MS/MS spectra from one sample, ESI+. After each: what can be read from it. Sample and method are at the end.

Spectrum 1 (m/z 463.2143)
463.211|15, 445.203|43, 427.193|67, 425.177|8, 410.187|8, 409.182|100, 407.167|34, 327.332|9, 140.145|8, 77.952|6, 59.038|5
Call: Precursor loses H2O to 445.203, 2 H2O to 427.193, 3 H2O to 409.182. Formula candidates: C25H35O6S+ 0.33. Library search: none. Eluted at 5.0 min.

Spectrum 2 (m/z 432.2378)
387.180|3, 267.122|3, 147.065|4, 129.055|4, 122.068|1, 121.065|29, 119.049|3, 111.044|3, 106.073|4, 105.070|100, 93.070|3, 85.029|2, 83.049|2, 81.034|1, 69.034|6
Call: Tentative composition C24H34NO6+. (p = 0.85). Eluted at 5.0 min.
Peaks: 147.065: C6H11O4+; 129.055: C6H9O3+; 121.065: C8H9O+; 105.070: C8H9+; 69.034: C4H5O+

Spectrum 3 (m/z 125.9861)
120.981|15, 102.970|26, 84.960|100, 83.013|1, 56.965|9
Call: Reads as calcium adduct ion (CaC3H4NO2+). (p = 0.65). Eluted at 5.1 min.

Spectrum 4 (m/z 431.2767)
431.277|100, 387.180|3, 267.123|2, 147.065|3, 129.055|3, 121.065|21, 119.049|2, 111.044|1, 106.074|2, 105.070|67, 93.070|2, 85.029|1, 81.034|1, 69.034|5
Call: [M+Na]+ of C24H40O5; a weak lead is cholic acid, CC(CCC(=O)O)C1CCC2C3C(O)CC4CC(O)CCC4(C)C3CC(O)C12C or something close to it. This scan alone may not settle the call. (p = 0.53). Eluted at 5.1 min.
Peaks: 431.277: C24H40NaO5+ (precursor); 147.065: C6H11O4+; 129.055: C6H9O3+; 121.065: C8H9O+; 105.070: C8H9+; 69.034: C4H5O+
Possible structures for C24H40O5 [M+Na]+ (probability): 9% cholic acid, CC(CCC(=O)O)C1CCC2C3C(O)CC4CC(O)CCC4(C)C3CC(O)C12C; 7% Muricholic acid, CC(CCC(=O)O)C1CCC2C3C(O)C(O)C4CC(O)CCC4(C)C3CCC12C; 6% 6a,12a-Dihydroxylithocholic acid, CC(CCC(=O)O)C1CCC2C3CC(O)C4CC(O)CCC4(C)C3CC(O)C12C; 5% 3alpha,11beta,12beta-Trihydroxy-5beta-cholan-24-oic Acid, CC(CCC(=O)O)C1CCC2C3CCC4CC(O)CCC4(C)C3C(O)C(O)C12C; 4% 1,3,12-Trihydroxycholan-24-oic acid, CC(CCC(=O)O)C1CCC2C3CCC4CC(O)CC(O)C4(C)C3CC(O)C12C; 69% something else

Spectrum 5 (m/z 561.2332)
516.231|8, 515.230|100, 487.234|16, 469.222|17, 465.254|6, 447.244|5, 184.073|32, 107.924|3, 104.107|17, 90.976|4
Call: Precursor loses CH2O2 to 515.230, C2H2O3 to 487.234. Small ions: 104.107 C5H14NO+. No formula scored well. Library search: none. Eluted at 5.1 min.

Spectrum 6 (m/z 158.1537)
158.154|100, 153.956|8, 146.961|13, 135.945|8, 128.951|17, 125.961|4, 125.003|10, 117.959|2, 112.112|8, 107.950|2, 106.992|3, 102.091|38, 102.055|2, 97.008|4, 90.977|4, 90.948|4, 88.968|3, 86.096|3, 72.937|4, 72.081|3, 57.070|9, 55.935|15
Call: C9H20NO+; most likely C9H19NO as [M+H]+. No structure assigned. Eluted at 5.1 min.

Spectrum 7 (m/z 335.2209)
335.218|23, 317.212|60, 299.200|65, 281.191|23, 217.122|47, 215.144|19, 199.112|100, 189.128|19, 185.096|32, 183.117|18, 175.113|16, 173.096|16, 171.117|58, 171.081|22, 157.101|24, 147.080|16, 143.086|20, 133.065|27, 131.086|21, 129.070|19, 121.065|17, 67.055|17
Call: The ion is C20H31O4+. (p = 1.00). Eluted at 5.1 min.
Peaks: 317.212: C20H29O3+ (H2O lost); 299.200: C20H27O2+ (2 H2O lost); 281.191: C20H25O+ (3 H2O lost); 217.122: C14H17O2+; 215.144: C15H19O+; 189.128: C13H17O+; 183.117: C14H15+; 175.113: C12H15O+; 173.096: C12H13O+; 171.117: C13H15+; 171.081: C12H11O+; 157.101: C12H13+; 147.080: C10H11O+; 143.086: C11H11+; 133.065: C9H9O+; 131.086: C10H11+; 129.070: C10H9+; 121.065: C8H9O+; 67.055: C5H7+

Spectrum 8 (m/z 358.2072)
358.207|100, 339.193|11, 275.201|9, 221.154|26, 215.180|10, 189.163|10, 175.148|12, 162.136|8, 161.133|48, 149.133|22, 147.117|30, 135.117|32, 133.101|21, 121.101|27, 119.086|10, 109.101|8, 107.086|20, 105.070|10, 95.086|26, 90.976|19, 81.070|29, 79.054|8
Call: Small ions: 149.133 C11H17+, 147.117 C11H15+, 135.117 C10H15+, 133.101 C10H13+, 121.101 C9H13+, 119.086 C9H11+, 109.101 C8H13+, 107.086 C8H11+, 105.070 C8H9+, 95.086 C7H11+, 81.070 C6H9+, 79.054 C6H7+. No formula scored well. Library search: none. Eluted at 5.2 min.

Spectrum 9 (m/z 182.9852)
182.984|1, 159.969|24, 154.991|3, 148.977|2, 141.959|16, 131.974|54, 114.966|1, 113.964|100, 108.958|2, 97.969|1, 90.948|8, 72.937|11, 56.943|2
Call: Reads as inorganic or metal-containing ion. (p = 0.80). Eluted at 5.2 min.

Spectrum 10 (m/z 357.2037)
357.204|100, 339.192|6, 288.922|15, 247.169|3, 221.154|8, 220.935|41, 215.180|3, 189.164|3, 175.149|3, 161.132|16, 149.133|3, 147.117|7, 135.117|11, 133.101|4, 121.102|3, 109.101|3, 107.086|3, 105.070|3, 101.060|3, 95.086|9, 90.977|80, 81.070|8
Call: Tentative composition C20H30NaO4+. Eluted at 5.2 min.

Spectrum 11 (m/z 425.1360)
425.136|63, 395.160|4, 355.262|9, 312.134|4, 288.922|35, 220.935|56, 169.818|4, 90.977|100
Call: Tentative composition C22H26KO6+. This ion alone may not settle the call. Much of the strong signal is not assigned to this ion. Eluted at 5.2 min.

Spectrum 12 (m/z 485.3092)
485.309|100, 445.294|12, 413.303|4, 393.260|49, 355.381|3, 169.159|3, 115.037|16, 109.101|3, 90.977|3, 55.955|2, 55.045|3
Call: Tentative composition C24H46NaO8+. This scan alone may not settle the call. (p = 0.89). Eluted at 5.2 min.
Peaks: 485.309: C24H46NaO8+ (precursor); 393.260: C21H38NaO5+ (C3H8O3 lost); 169.159: C11H21O+; 115.037: C3H8NaO3+; 109.101: C8H13+

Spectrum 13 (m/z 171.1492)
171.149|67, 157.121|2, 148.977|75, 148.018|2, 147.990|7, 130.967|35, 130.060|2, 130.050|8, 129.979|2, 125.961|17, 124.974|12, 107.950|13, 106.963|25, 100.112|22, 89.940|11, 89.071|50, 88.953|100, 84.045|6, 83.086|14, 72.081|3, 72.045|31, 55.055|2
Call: C9H19N2O+; most likely C9H18N2O as [M+H]+. No structure assigned. Much of the strong signal is not assigned to this ion. Eluted at 5.2 min.

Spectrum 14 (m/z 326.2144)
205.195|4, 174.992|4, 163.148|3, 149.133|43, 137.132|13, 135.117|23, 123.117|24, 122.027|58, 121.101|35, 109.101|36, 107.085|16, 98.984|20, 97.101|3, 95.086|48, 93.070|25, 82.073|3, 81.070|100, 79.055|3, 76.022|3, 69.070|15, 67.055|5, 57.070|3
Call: [M+H]+ of C18H31NO2S, probably S-farnesylcysteine, CC(C)=CCCC(C)=CCCC(C)=CCSCC(N)C(=O)O. Likely class: Prenol lipids. (p = 0.70). Eluted at 5.3 min.
Peaks: 149.133: C11H17+; 137.132: C10H17+; 135.117: C10H15+; 123.117: C9H15+; 122.027: C3H8NO2S+; 121.101: C9H13+; 109.101: C8H13+; 107.085: C8H11+; 95.086: C7H11+; 93.070: C7H9+; 81.070: C6H9+; 69.070: C5H9+; 67.055: C5H7+
Possible structures for C18H31NO2S [M+H]+ (probability): 70% S-farnesylcysteine, CC(C)=CCCC(C)=CCCC(C)=CCSCC(N)C(=O)O; 8% CC(C)=CCCC(C)=CCCC(C)=CCNC(CS)C(=O)O; 22% something else

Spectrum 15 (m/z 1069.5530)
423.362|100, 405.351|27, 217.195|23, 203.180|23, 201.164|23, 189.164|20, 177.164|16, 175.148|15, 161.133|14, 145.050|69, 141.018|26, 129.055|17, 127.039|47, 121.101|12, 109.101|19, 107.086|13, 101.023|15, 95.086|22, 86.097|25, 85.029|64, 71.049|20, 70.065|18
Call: Small ions: 161.133 C12H17+, 129.055 C6H9O3+, 127.039 C6H7O3+, 121.101 C9H13+, 109.101 C8H13+, 107.086 C8H11+, 101.023 C4H5O3+, 95.086 C7H11+, 86.097 C5H12N+, 85.029 C4H5O2+, 71.049 C4H7O+, 70.065 C4H8N+. No formula scored well. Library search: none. Eluted at 5.3 min.

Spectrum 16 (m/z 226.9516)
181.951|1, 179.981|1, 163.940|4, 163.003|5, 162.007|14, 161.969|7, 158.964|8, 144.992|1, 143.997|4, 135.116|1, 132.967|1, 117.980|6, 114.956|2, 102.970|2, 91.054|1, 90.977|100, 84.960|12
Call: Reads as inorganic or metal-containing ion. (p = 0.80). Eluted at 5.3 min.

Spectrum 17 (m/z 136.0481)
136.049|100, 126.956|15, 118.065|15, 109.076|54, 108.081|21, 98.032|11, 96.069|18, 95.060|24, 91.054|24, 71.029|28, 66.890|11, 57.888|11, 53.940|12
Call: The ion is C4H7N3NaO+. This ion alone may not settle the call. Eluted at 5.3 min.

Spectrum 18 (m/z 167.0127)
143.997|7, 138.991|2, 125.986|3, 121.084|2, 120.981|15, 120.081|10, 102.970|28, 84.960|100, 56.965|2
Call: Reads as inorganic or metal-containing ion. (p = 0.80). Eluted at 5.3 min.

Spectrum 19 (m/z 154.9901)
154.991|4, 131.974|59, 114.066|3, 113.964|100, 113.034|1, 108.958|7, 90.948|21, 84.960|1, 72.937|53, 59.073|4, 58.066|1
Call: Reads as inorganic or metal-containing ion. (p = 0.80). Eluted at 5.4 min.

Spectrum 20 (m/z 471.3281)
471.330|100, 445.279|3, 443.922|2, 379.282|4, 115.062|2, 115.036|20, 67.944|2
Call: C24H48NaO7+; most likely C24H48O7 as [M+Na]+. No structure assigned. This scan alone may not settle the call. (p = 0.80). Eluted at 5.4 min.
Peaks: 471.330: C24H48NaO7+ (precursor); 379.282: C21H40NaO4+ (C3H8O3 lost); 115.036: C3H8NaO3+

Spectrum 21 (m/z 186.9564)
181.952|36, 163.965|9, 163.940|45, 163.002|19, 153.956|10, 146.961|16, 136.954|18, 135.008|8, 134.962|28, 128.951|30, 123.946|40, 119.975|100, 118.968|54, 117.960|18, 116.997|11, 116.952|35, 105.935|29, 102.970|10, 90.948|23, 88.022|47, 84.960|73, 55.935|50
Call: Reads as inorganic or metal-containing ion. (p = 0.80). Eluted at 5.4 min.

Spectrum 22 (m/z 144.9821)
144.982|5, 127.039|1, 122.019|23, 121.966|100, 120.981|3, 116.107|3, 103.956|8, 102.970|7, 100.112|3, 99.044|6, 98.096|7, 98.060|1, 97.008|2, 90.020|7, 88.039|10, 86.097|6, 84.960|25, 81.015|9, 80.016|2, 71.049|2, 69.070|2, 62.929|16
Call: Reads as inorganic or metal-containing ion. (p = 0.80). Eluted at 5.4 min.
